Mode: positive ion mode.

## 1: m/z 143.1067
strong (>30%): 125.0960 [C8H13O+ (loss of H2O)] 143.1065 [C8H15O2+ (precursor)]
medium (5-30%): 83.0843 85.0645 [C5H9O+ (loss of C3H6O)] 97.1002 [C7H13+ (loss of CH2O2)] 107.0836 126.0981
weak (<5%): 98.0799 102.9927 107.0032 121.0989 121.9733 125.1175 140.9558
Assignment: Composition C8H15O2+; not identified further. A better scan would help confirm this. (p = 0.98). Retention 1.5 min.
Possible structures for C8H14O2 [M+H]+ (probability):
CCCC1CCCC(=O)O1 (0.17)
4,6-dimethyloxepan-2-one, CC1COC(=O)CC(C)C1 (0.08)
5,7-dimethyloxepan-2-one, CC1CCC(=O)OC(C)C1 (0.07)
gamma-Octanolactone, CCCCC1CCC(=O)O1 (0.04)
5-(2-methylpropyl)oxolan-2-one, CC(C)CC1CCC(=O)O1 (0.03)
something else (0.61)

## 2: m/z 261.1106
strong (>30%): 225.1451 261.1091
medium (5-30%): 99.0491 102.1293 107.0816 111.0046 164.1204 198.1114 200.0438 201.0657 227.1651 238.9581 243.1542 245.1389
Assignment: Best ion formula, uncertain: C13H18NaO4+. A better scan would help confirm this. Much of the strong signal is not assigned to this ion. Retention 1.5 min.

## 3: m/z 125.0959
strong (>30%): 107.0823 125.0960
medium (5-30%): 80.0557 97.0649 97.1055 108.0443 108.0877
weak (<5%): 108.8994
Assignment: Best ion formula, uncertain: C8H13O+. Retention 1.5 min.

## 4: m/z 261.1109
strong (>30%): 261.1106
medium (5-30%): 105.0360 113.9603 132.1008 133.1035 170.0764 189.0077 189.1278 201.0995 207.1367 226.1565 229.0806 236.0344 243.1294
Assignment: Best ion formula, uncertain: C13H18NaO4+. A better scan would help confirm this. Much of the strong signal is not assigned to this ion. Retention 1.5 min.

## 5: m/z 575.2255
strong (>30%): 261.1103 [C13H18NaO4+] 337.1076 [C20H17O5+] 365.1342 [C20H22NaO5+]
medium (5-30%): 101.0593 [C5H9O2+] 149.0618 233.1086 243.0947 251.0880 [C11H16NaO5+] 265.1402 [C13H22NaO4+] 366.1411 366.1937 [C25H27NaO+•] 370.1260 [C17H22O9+•] 409.1115 413.1404
Assignment: C31H36NaO9+; most likely C31H36O9 as [M+Na]+. No structure assigned. A better scan would help confirm this. (p = 0.74). Retention 1.5 min.

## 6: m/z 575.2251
strong (>30%): 261.1096 [C13H18NaO4+] 337.1044 [C18H18NaO5+] 365.1349 [C20H22NaO5+] 366.1367
medium (5-30%): 137.0562 163.0701 197.0242 233.0784 [C11H14NaO4+] 234.0775 252.9590 310.0082 365.3151 367.1432 413.1456
Assignment: C31H36NaO9+; most likely C31H36O9 as [M+Na]+. No structure assigned. A better scan would help confirm this. (p = 0.72). Retention 1.6 min.

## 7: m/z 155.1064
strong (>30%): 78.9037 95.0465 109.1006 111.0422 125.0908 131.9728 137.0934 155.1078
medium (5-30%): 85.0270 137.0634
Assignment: Composition C9H15O2+; not identified further. A better scan would help confirm this. Retention 1.6 min.

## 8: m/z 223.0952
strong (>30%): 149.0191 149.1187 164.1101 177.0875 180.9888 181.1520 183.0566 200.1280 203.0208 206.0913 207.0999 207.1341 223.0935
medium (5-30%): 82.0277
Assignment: Best ion formula, uncertain: C10H16NaO4+. A better scan would help confirm this. Much of the strong signal is not assigned to this ion. Retention 1.7 min.

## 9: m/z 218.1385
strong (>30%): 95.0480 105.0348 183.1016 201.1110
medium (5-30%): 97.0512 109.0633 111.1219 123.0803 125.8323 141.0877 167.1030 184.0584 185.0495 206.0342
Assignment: Composition C10H20NO4+; not identified further. Much of the strong signal is not assigned to this ion. Retention 1.7 min.

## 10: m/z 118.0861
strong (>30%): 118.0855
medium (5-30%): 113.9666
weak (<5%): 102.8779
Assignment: Best ion formula, uncertain: C5H12NO2+. A better scan would help confirm this. Retention 1.7 min.

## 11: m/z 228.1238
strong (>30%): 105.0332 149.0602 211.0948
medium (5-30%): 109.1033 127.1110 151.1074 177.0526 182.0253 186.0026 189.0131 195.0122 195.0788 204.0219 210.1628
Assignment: Composition C11H18NO4+; not identified further. Retention 1.7 min.

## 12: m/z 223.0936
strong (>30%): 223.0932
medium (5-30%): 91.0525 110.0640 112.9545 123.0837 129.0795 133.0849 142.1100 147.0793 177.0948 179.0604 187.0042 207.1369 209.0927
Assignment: Best ion formula, uncertain: C10H16NaO4+. A better scan would help confirm this. Retention 1.7 min.

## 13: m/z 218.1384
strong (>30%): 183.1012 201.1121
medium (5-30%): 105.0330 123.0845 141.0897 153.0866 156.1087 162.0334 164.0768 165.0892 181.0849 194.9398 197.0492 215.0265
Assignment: Composition C10H20NO4+; not identified further. Much of the strong signal is not assigned to this ion. Retention 1.7 min.

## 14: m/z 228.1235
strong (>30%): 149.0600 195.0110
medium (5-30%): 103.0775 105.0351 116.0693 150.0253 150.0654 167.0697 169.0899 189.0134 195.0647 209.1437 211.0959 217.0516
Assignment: Composition C11H18NO4+; not identified further. Much of the strong signal is not assigned to this ion. Retention 1.8 min.

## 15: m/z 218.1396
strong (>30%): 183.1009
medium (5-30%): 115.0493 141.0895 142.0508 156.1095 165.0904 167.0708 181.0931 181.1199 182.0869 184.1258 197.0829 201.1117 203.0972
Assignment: Composition C10H20NO4+; not identified further. Retention 1.8 min.

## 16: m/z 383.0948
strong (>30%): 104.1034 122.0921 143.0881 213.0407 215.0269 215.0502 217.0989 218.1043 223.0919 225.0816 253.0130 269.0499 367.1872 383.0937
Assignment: Best ion formula, uncertain: C15H20NaO10+. Another ion of the same compound would help confirm this. Retention 1.8 min.

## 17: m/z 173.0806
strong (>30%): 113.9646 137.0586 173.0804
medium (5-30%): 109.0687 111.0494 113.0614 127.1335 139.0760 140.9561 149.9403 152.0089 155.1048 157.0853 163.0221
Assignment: Best ion formula, uncertain: C8H13O4+. Much of the strong signal is not assigned to this ion. Retention 1.8 min.

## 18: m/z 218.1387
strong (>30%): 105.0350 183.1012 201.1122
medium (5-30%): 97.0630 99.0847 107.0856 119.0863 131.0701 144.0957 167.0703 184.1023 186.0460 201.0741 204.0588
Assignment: Composition C10H20NO4+; not identified further. Retention 1.8 min.

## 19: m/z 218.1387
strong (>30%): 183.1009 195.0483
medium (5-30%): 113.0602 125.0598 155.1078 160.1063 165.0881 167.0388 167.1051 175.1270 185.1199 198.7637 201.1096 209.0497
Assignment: Composition C10H20NO4+; not identified further. Much of the strong signal is not assigned to this ion. Retention 1.8 min.

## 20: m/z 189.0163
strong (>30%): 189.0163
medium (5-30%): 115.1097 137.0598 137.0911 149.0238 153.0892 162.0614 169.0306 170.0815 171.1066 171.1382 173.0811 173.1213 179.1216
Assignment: No confident match or formula. Retention 1.9 min.

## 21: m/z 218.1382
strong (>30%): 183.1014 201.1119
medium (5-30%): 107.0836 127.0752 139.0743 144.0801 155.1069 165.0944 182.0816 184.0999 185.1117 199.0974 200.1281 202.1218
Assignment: Composition C10H20NO4+; not identified further. Retention 1.9 min.

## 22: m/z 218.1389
strong (>30%): 183.1022 [C10H15O3+ (loss of H2O + NH3)]
medium (5-30%): 75.1048 93.0667 99.0436 [C5H7O2+] 125.0599 [C7H9O2+ (loss of C3H11NO2)] 147.0813 [C10H11O+ (loss of H9NO3)] 155.1070 [C9H15O2+ (loss of CH5NO2)] 156.1073 165.0897 167.1109 181.0813 184.1064 195.0430 201.1129 [C10H17O4+ (loss of NH3)]
Assignment: Composition C10H20NO4+; not identified further. A better scan would help confirm this. (p = 0.97). Retention 2.0 min.

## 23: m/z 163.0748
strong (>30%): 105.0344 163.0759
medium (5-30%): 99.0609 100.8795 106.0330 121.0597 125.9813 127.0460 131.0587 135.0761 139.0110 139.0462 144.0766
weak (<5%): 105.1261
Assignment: Best ion formula, uncertain: C10H11O2+. A better scan would help confirm this. Retention 2.0 min.

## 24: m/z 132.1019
strong (>30%): 86.0961 [C5H12N+ (loss of CH2O2)] 132.1021 [C6H14NO2+ (precursor)]
medium (5-30%): 84.0036 87.0924 95.0853 107.9699 113.0560 115.0728
Assignment: C6H14NO2+; most likely C6H13NO2 as [M+H]+. No structure assigned. Likely class: Carboxylic acids and derivatives. A better scan would help confirm this. (p = 0.91). Retention 2.0 min.
Possible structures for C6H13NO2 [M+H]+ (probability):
Leucine, CC(C)CC(N)C(=O)O (0.24)
Isoleucine, CCC(C)C(N)C(=O)O (0.03)
something else (0.73)

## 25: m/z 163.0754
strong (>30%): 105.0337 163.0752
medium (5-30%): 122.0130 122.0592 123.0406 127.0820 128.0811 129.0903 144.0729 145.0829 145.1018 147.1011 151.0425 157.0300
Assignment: Best ion formula, uncertain: C10H11O2+. Possibly formed in the source. Retention 2.1 min.

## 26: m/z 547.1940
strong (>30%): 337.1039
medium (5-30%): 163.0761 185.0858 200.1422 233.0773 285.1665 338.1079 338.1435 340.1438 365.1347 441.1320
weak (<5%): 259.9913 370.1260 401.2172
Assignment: Formula candidates: C26H31N2O11+ (84% of fragment height). Retention 2.1 min.

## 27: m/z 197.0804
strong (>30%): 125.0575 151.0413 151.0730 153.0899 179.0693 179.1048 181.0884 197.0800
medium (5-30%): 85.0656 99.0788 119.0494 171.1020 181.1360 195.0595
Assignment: Best ion formula, uncertain: C10H13O4+. Much of the strong signal is not assigned to this ion. Retention 2.2 min.

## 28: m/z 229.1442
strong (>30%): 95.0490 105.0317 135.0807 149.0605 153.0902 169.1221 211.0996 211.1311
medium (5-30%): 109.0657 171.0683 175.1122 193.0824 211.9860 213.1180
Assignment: Best ion formula, uncertain: C12H21O4+. Much of the strong signal is not assigned to this ion. Retention 2.3 min.

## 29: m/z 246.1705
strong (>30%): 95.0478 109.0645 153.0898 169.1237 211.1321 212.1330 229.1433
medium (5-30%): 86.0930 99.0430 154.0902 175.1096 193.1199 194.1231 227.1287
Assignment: Composition C12H24NO4+; not identified further. Retention 2.4 min.

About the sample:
Sample origin: Homo sapiens
MS platform: maXis
Preparation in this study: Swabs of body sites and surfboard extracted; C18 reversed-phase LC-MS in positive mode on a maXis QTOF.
Material: skin swab: Foot
Method: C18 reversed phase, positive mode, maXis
Project: Surferbiome Ireland
MassIVE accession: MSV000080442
